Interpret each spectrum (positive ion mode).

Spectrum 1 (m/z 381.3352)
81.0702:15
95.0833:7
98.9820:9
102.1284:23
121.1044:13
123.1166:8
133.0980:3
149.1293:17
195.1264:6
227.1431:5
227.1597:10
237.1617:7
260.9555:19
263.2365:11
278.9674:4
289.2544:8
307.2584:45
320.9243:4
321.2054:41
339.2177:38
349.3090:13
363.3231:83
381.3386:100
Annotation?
Losses from the precursor: H2O to 363.3231, CH4O to 349.3090. Small ions: 123.1166 C9H15+, 102.1284 C6H16N+, 81.0702 C6H9+. Elutes at 3.0 min.

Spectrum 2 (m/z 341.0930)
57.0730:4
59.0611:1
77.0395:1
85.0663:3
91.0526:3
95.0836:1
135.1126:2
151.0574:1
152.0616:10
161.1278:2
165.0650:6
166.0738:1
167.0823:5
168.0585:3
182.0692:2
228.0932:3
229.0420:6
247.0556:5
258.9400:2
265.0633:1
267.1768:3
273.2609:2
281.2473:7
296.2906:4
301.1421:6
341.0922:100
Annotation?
[M+H]+ of C19H17O4P; a weak lead is Diphenylcresyl phosphate, Cc1ccccc1OP(=O)(Oc1ccccc1)Oc1ccccc1 or something close to it. Elutes at 3.0 min.

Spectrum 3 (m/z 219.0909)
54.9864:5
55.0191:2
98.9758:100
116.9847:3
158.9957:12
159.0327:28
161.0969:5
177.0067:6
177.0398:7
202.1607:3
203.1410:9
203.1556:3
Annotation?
Reads as metal adduct ion. Estimated probability 0.71. Elutes at 3.1 min.

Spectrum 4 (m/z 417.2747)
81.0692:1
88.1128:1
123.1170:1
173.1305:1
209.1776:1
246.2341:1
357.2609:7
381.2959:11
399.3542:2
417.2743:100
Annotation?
Losses from the precursor: HCl to 381.2959. Small ions: 123.1170 C9H15+, 88.1128 C5H14N+, 81.0692 C6H9+. Elutes at 3.1 min.

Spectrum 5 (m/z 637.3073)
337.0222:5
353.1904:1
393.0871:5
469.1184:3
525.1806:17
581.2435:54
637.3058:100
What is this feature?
Ion formula probably C33H51O8P2+. Another ion of the same compound would help confirm this. Estimated probability 0.67. Elutes at 3.1 min.
Annotated peaks: 637.3058 C33H51O8P2+ (precursor); 581.2435 C29H43O8P2+; 525.1806 C25H35O8P2+; 469.1184 C21H27O8P2+; 393.0871 C15H23O8P2+; 337.0222 C11H15O8P2+

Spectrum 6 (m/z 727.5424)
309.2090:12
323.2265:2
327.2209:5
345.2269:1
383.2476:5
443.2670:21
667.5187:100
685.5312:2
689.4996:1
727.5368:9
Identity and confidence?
Candidate ion formulas, none certain: C38H81O8P2+, score 0.15. Losses from the precursor: C2H4O2 to 667.5187. Elutes at 3.2 min.

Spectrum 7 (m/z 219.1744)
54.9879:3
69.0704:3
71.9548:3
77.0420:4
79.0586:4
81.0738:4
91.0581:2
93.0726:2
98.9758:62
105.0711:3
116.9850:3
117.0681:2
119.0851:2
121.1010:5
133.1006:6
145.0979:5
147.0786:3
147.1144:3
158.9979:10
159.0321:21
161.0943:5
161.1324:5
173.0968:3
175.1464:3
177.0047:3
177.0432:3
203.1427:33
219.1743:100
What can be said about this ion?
Ion C15H23O+, likely [M+H]+ of C15H22O; structure open. Elutes at 3.3 min.

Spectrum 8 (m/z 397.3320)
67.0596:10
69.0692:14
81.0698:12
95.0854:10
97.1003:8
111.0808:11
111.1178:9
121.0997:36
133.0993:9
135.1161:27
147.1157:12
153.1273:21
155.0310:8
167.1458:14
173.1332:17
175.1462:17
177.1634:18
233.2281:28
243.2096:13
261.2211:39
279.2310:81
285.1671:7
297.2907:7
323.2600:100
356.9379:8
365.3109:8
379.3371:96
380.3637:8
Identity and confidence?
Ion formula probably C24H45O4+. This spectrum alone may not be enough to confirm it. Elutes at 3.3 min.

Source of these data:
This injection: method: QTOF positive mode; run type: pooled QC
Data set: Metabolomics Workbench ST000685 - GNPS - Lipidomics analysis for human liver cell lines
Keywords: Metabolomics Workbench, ST000685, MS analysis
